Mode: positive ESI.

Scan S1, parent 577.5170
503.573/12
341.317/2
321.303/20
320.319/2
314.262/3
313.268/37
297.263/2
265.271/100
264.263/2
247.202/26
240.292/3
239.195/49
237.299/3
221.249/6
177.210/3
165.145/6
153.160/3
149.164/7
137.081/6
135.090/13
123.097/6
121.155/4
Composition C37H69O4+; not identified further. A better scan would help confirm this. Much of the strong signal is not assigned to this ion. Retention 1695 s.

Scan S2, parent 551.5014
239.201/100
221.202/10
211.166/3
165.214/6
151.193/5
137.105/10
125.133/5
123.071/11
Best ion formula, uncertain: C35H67O4+. Retention 1691 s.

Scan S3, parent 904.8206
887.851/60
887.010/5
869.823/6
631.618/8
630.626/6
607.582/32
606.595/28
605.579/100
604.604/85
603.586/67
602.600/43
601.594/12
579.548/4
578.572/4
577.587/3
Composition C57H108NO6+; not identified further. What was isolated is the M+2 isotope of that ion. Retention 1694 s.

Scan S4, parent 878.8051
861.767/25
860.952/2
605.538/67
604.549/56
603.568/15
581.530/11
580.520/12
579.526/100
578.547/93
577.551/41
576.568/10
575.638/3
Best ion formula, uncertain: C55H106NO6+. What was isolated is the M+2 isotope of that ion. Retention 1693 s.

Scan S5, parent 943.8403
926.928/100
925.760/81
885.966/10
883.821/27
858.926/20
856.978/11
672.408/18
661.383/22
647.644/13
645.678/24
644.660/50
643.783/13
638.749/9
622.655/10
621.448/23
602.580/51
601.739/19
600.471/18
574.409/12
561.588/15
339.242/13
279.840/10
Losses from the precursor: C2H4O2 to 883.821. Best ion formula, uncertain: C59H111N2O6+. Another ion of the same compound would help confirm this. Retention 1696 s.

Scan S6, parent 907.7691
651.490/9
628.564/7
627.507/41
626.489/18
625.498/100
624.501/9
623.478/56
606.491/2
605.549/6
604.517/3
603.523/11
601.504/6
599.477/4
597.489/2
Composition C57H104NaO6+; not identified further. A better scan would help confirm this. Retention 1697 s.

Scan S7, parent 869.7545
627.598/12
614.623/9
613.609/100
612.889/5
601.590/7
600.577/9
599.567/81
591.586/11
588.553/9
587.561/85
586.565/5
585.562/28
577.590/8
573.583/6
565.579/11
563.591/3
Composition C54H102NaO6+; not identified further. A better scan would help confirm this. Retention 1703 s.

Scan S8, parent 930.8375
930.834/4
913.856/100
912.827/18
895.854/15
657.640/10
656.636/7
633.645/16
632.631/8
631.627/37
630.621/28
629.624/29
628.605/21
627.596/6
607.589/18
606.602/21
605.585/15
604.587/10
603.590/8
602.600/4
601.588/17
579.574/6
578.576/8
Losses from the precursor: H2O to 912.827. Composition C59H110NO6+; not identified further. What was isolated is the M+2 isotope of that ion. Retention 1699 s.

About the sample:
Acquired on: LTQ Velos ETD
Sample: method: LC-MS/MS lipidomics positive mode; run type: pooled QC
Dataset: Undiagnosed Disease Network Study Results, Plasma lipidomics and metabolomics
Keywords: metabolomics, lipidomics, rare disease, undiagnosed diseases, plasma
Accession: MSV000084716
